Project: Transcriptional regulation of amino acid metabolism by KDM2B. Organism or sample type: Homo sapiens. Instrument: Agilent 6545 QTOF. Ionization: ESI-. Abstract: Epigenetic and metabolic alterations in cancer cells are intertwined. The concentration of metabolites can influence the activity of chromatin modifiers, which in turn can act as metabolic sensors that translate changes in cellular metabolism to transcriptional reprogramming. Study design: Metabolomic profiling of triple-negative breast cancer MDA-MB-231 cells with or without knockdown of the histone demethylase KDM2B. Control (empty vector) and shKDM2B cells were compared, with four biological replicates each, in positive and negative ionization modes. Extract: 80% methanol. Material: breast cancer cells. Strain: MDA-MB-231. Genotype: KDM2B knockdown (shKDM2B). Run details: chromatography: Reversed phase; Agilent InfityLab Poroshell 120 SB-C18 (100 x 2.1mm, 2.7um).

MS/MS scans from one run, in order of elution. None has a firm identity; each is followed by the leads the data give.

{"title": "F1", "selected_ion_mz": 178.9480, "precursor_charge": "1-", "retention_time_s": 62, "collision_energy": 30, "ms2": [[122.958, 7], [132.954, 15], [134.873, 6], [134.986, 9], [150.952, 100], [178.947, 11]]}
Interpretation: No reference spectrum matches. Candidate ion formulas, none certain: C4H3O4S2- 0.17. Mass differences fit CO to 150.952.

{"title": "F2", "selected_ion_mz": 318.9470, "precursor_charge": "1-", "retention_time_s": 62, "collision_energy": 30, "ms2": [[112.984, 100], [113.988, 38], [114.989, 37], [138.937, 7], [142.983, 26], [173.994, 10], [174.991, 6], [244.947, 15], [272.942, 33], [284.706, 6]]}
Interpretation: Likely inorganic or metal-containing ion. (p = 0.80)

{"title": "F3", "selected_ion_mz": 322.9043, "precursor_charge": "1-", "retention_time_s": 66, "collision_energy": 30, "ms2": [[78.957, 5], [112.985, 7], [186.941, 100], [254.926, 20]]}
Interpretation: Likely inorganic or metal-containing ion. (p = 0.80)

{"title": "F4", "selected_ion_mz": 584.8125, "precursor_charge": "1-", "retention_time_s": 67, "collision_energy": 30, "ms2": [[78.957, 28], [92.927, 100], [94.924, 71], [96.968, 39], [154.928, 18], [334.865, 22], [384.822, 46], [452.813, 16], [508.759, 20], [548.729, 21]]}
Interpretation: Likely inorganic or metal-containing ion. (p = 0.65)

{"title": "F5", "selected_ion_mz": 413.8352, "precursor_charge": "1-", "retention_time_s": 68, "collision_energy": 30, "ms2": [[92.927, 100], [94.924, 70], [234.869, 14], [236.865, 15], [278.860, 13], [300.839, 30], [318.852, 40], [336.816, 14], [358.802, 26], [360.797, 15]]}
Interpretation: Likely inorganic or metal-containing ion. (p = 0.65)

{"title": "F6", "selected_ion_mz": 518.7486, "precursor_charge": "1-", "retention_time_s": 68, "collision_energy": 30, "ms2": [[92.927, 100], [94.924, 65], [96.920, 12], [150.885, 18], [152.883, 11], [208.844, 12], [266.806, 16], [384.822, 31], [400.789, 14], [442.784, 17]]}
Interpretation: Likely inorganic or metal-containing ion. (p = 0.65)

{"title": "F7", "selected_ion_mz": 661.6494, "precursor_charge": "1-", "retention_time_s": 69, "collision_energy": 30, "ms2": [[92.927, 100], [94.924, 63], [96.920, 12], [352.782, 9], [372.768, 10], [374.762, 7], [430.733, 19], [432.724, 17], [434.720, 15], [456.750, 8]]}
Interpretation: Likely inorganic or metal-containing ion. (p = 0.65)

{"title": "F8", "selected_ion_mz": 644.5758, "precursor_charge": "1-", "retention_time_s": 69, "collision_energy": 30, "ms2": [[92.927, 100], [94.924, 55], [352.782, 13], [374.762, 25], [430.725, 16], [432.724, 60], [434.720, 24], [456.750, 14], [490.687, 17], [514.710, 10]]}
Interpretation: Likely inorganic or metal-containing ion. (p = 0.80)

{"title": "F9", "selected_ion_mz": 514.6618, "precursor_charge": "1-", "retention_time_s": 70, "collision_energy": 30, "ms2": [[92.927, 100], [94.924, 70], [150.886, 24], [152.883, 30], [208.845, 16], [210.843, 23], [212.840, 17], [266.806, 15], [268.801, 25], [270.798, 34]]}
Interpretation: Likely inorganic or metal-containing ion. (p = 0.80)

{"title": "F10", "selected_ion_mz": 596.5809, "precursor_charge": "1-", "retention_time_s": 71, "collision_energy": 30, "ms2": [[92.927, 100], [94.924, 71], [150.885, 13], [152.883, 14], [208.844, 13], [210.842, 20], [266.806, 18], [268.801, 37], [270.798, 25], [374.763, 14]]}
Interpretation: Likely inorganic or metal-containing ion. (p = 0.65)

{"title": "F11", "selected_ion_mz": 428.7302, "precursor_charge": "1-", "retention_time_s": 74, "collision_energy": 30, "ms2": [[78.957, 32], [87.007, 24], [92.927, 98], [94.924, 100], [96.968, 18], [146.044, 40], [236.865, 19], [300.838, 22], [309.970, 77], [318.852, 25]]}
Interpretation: Likely inorganic or metal-containing ion. (p = 0.65)

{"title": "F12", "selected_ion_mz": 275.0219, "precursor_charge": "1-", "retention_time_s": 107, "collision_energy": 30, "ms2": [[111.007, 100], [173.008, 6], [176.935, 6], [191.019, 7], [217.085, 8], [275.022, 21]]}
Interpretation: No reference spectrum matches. Candidate ion formulas, none certain: C10H11O7S- 0.13.

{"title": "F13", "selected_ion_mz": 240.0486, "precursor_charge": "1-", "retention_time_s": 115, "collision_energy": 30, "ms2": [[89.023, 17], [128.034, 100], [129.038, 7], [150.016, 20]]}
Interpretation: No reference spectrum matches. No formula scored well.

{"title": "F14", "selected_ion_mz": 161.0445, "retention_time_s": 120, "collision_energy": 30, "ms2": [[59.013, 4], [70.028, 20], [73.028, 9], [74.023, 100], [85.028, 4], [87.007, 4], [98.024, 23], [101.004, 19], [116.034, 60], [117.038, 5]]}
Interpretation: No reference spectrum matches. No formula scored well.

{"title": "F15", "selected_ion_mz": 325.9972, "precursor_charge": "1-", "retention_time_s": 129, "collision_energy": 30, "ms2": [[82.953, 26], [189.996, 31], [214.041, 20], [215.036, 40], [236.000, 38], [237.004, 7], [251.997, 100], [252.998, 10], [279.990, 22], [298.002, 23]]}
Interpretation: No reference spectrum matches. No formula scored well. Mass differences fit CH2O2 to 279.990.

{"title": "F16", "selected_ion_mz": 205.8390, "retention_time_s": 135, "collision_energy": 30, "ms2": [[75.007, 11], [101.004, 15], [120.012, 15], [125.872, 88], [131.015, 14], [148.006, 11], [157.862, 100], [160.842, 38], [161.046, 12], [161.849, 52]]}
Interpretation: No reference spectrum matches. No formula scored well. Mass differences fit HPO3 to 125.872.

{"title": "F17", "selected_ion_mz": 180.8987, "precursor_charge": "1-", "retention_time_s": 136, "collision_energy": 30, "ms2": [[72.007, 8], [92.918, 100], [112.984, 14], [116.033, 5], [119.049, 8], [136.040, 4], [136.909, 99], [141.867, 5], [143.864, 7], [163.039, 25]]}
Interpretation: Likely inorganic or metal-containing ion. (p = 0.80)

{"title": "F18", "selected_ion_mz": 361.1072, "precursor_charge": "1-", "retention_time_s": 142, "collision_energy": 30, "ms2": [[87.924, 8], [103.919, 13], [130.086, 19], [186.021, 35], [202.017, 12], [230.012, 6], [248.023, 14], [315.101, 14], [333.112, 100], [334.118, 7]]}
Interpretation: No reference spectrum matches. Candidate ion formulas, none certain: C14H21N2O7S- 0.38.

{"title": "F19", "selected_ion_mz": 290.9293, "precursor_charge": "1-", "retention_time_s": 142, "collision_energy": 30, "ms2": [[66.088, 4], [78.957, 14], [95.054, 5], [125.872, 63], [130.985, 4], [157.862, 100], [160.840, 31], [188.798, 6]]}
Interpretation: Likely inorganic or metal-containing ion. (p = 0.65)

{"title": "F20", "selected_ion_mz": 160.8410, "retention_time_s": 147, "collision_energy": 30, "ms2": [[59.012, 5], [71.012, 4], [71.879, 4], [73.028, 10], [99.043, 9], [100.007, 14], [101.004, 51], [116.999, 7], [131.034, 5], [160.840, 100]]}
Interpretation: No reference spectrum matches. No formula scored well.

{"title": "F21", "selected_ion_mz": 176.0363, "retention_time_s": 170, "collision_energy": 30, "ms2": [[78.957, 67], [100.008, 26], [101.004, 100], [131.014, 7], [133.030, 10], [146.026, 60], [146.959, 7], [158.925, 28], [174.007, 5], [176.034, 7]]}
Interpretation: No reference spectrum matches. No formula scored well. Mass differences fit HNCO to 133.030, C2H5NO2 to 101.004.

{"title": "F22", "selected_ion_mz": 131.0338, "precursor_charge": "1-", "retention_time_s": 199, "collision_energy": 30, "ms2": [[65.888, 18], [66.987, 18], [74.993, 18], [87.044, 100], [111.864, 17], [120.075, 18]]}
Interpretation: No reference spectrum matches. No formula scored well. Mass differences fit CO2 to 87.044.

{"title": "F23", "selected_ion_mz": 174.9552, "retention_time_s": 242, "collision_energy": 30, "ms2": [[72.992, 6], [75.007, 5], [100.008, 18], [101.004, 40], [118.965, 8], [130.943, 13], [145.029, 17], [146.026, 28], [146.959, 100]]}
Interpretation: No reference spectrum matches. No formula scored well. Mass differences fit CO to 146.959.

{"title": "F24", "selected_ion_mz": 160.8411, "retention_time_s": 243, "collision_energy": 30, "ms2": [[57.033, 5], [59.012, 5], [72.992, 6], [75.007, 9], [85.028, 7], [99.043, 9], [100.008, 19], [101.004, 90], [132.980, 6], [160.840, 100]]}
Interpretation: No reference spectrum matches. No formula scored well.

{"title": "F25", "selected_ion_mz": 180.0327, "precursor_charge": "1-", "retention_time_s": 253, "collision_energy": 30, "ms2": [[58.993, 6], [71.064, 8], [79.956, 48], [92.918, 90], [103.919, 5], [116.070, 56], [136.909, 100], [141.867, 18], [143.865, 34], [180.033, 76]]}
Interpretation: Likely inorganic or metal-containing ion. (p = 0.80)

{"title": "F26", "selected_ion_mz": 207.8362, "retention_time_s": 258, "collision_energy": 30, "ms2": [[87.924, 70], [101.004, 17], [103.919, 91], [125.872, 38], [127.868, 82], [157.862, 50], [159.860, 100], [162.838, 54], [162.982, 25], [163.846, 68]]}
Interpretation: Likely inorganic or metal-containing ion. (p = 0.80)

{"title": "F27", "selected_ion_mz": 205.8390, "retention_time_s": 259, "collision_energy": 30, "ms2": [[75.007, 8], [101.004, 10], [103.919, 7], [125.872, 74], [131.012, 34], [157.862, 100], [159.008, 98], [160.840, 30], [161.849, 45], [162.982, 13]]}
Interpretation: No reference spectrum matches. No formula scored well. Mass differences fit HPO3 to 125.872.

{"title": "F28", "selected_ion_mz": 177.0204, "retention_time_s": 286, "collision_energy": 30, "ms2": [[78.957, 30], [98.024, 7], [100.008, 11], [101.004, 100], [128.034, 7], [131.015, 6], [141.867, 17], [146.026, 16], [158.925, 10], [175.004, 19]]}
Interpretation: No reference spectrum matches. No formula scored well.

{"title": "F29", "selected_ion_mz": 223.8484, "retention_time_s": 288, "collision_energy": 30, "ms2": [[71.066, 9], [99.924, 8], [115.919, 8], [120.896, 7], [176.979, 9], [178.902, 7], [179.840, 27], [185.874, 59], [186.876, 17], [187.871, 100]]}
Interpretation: Likely inorganic or metal-containing ion. (p = 0.80)

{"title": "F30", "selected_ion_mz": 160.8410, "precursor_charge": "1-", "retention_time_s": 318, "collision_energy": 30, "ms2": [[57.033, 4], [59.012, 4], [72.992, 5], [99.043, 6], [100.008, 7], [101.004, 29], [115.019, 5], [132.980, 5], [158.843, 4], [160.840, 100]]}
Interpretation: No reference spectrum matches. No formula scored well.
